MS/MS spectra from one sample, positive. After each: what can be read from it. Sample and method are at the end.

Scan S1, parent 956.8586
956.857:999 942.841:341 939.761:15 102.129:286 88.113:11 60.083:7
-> Tentative composition C61H114NO6+. A better scan would help confirm this. Retention 10.3 min.

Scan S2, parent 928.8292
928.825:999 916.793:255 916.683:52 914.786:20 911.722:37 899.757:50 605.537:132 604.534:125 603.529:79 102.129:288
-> Composition C59H110NO6+; not identified further. A better scan would help confirm this. Retention 10.0 min.

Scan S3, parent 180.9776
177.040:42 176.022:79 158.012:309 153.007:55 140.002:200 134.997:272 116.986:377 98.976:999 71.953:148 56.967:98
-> Reads as inorganic or metal-containing ion. Estimated probability 0.80. Retention 18.3 min.

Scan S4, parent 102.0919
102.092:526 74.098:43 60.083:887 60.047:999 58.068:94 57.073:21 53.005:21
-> Tentative composition C5H12NO+. Retention 13.5 min.

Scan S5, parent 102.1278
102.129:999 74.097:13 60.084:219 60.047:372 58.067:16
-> Tentative composition C6H16N+. Retention 9.6 min.

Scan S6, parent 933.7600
887.745:610 887.647:44 870.721:216 848.672:105[C47H95NO9P+ loss of C5H11N] 614.477:34 578.519:96 577.513:50[C32H69N2O6+] 576.503:999 575.501:495[C32H67N2O6+] 59.062:117
-> A weak lead: PS O-46:1, C52H102NO9P, [M+NH4]+. Estimated probability 0.52. Retention 9.8 min.

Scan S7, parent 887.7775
887.771:436[precursor] 855.739:97 837.724:32 601.512:252[C34H69N2O6+] 599.498:655[C34H67N2O6+] 577.514:147[C32H69N2O6+] 575.499:999[C32H67N2O6+] 573.483:274[C32H65N2O6+] 337.273:30 263.236:48[C18H31O+]
-> Tentative composition C55H103N2O6+. This ion alone may not settle the call. Estimated probability 0.87. Retention 10.3 min.

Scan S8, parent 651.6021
651.603:999[precursor] 375.325:58[C25H43O2+] 369.350:655[C27H45+] 363.324:301[C24H43O2+] 215.178:42[C16H23+] 175.148:51[C13H19+] 161.131:96[C12H17+] 147.116:96[C11H15+] 135.117:42[C10H15+] 133.100:44[C10H13+]
-> A weak lead: CE 18:1, C45H78O2, [M+H]+. Estimated probability 0.59. Retention 11.0 min.

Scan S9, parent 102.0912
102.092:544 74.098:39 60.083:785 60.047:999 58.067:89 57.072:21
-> Tentative composition C5H12NO+. Retention 14.2 min.

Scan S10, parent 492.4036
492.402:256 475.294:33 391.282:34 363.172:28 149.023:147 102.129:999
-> Tentative composition C30H54NO4+. A better scan would help confirm this. Retention 11.4 min.

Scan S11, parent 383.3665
383.367:999[precursor] 301.286:47 243.210:58[C18H27+] 215.180:50[C16H23+] 203.178:42[C15H23+] 175.147:84[C13H19+] 161.133:113[C12H17+] 149.134:47 147.117:137[C11H15+] 135.116:75[C10H15+]
-> Composition C28H47+; not identified further. Class: Steroids and steroid derivatives. Estimated probability 1.00. Retention 10.9 min.
Chance of each structure: Campesterol, CC(C)C(C)CCC(C)C1CCC2C3CC=C4CC(O)CCC4(C)C3CCC12C as [M+H-H2O]+ (0.30) | 6alpha-hydroxycampestanol, CC(C)C(C)CCC(C)C1CCC2C3CC(O)C4CC(O)CCC4(C)C3CCC12C as [M+H-2H2O]+ (0.04) | none of these (0.66)

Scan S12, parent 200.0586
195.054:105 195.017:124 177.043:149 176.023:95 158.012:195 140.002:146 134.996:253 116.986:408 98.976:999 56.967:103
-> Likely calcium adduct ion: CaC7H14NO3+. Estimated probability 0.80. Retention 18.0 min.

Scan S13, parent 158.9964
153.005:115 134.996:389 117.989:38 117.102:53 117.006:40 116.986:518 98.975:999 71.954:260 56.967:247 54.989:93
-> Reads as inorganic or metal-containing ion. Estimated probability 0.80. Retention 18.2 min.

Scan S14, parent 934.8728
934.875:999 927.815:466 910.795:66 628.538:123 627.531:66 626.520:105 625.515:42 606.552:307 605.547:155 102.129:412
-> Tentative composition C59H116NO6+. A better scan would help confirm this. Retention 10.6 min.

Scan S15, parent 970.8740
970.875:999[precursor] 912.796:129[C58H106NO6+ loss of C4H10] 912.309:21 895.768:9 894.861:31[C60H112NO3+ loss of C2H4O3] 625.517:9 613.519:10[C40H69O4+] 608.857:6 591.534:41[C38H71O4+] 88.114:176
-> Tentative composition C62H116NO6+. Class: Glycerolipids. A better scan would help confirm this. Estimated probability 0.89. Retention 10.6 min.

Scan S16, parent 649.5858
649.589:999[precursor] 640.598:38 373.309:49[C25H41O2+] 369.351:661[C27H45+] 361.310:109[C24H41O2+] 287.274:20 243.212:26 189.163:18 147.116:21 81.070:23
-> A weak lead: CE 18:2, C45H76O2, [M+H]+. A better scan would help confirm this. Estimated probability 0.61. Retention 10.7 min.

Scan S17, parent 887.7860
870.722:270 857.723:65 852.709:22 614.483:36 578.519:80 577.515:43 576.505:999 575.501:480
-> Composition C56H104NO6+; not identified further. What was isolated is the M+1 isotope of that ion. Retention 9.8 min.

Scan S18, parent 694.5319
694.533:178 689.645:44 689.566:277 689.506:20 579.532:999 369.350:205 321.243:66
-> Tentative composition C37H77NO8P+. Retention 9.7 min.

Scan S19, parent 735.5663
735.564:999[precursor] 730.604:52 717.632:43 695.573:55 672.576:25 671.576:28 370.353:148 369.350:408 367.223:55[C22H32NaO3+] 349.213:14
-> A weak lead: CE 22:6;O, C49H76O3, [M+Na]+. Estimated probability 0.59. Retention 9.2 min.

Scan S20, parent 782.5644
782.564:999[precursor] 752.673:634 577.515:102[C37H69O4+] 563.503:130[C36H67O4+] 535.464:64 507.441:60[C32H59O4+] 493.424:137[C31H57O4+] 479.409:191[C30H55O4+] 453.392:178[C28H53O4+] 184.073:192[C5H15NO4P+]
-> Tentative composition C44H81NO8P+. Class: Glycerophospholipids. A better scan would help confirm this. Estimated probability 0.78. Retention 9.7 min.

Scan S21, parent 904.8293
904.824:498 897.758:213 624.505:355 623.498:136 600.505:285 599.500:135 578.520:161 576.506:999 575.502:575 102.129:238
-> Composition C57H110NO6+; not identified further. A better scan would help confirm this. Retention 10.2 min.

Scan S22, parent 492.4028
492.403:191[precursor] 478.385:320 475.296:43 419.228:25 363.170:38 102.129:999[C6H16N+] 60.083:25
-> Tentative composition C30H54NO4+. A better scan would help confirm this. Estimated probability 0.77. Retention 9.6 min.

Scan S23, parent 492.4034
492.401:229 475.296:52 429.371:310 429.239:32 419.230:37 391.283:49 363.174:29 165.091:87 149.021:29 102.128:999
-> Ranked ion formulas (unconfirmed): C30H54NO4+, score 0.77. The first would be C30H53NO4 as [M+H]+. Under C30H54NO4+: assigned ions: 429.371 C29H49O2+, 391.283 C24H39O4+, 165.091 C10H13O2+, 102.128 C6H16N+. Retention 9.2 min.

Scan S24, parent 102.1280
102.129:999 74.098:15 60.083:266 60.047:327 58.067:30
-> Tentative composition C6H16N+. Retention 11.4 min.

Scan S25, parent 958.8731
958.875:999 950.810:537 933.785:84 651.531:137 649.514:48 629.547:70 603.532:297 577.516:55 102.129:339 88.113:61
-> Tentative composition C61H116NO6+. A better scan would help confirm this. Retention 10.5 min.

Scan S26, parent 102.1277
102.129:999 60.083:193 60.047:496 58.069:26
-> Tentative composition C6H16N+. Retention 9.3 min.

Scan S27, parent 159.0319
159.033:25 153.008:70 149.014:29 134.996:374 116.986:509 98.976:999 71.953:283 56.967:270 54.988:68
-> Reads as inorganic or metal-containing ion. Estimated probability 0.80. Retention 18.0 min.

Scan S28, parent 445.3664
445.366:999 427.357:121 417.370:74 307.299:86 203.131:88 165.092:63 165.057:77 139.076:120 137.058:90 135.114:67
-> Tentative composition C29H49O3+. Retention 11.3 min.

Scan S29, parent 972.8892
972.890:638[precursor] 928.831:999[C59H110NO6+ loss of C3H8] 911.804:215 655.565:163 631.563:412[C41H75O4+] 629.549:795[C41H73O4+] 627.532:569 605.547:500[C39H73O4+] 603.533:195[C39H71O4+] 599.503:158
-> Tentative composition C62H118NO6+. Estimated probability 0.60. Retention 10.8 min.

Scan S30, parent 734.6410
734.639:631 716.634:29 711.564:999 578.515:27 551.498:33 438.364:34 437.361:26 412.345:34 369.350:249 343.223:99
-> Tentative composition C49H84NO3+. Some main peaks are unassigned, so the spectrum may be mixed. Retention 9.3 min.

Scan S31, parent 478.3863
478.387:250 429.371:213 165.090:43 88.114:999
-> Tentative composition C29H52NO4+. A better scan would help confirm this. Retention 11.2 min.

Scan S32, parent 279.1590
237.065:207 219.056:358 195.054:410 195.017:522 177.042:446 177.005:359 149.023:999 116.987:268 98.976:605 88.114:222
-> Likely formula C16H22O4 ([M+H]+, ion C16H23O4+). Some main peaks are unassigned, so the spectrum may be mixed. Retention 11.3 min.

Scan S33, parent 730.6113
730.611:149[precursor] 695.570:126 671.572:200[C47H75O2+ loss of C2H5NO] 369.351:999[C27H45+] 367.336:25 327.231:23 257.225:21 243.210:28 161.132:38 147.117:31
-> Likely the lipid CE 22:6;O (C49H76O3, [M+NH4]+). Estimated probability 0.84. Retention 9.2 min.

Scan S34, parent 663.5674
663.570:198[precursor] 369.353:999[C27H45+] 295.228:267[C18H31O3+] 277.217:131[C18H29O2+] 161.133:31 147.117:26
-> Likely formula C45H74O3 ([M+H]+, ion C45H75O3+). Class: Steroids and steroid derivatives. Estimated probability 1.00. Retention 9.5 min.
Chance of each structure for C45H74O3 [M+H]+: CCCCCc1oc(CCCCCCC(=O)OC2CCC3(C)C(=CCC4C3CCC3(C)C(C(C)CCCC(C)C)CCC43)C2)c(C)c1C (0.14) | none of these (0.86)

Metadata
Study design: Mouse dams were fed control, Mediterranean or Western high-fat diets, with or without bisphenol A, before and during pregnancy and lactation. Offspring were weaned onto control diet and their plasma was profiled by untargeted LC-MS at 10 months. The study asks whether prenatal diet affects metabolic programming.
Run type: pooled QC
Dataset: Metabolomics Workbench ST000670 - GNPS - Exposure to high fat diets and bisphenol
Tags: Metabolomics Workbench, ST000670, MS analysis
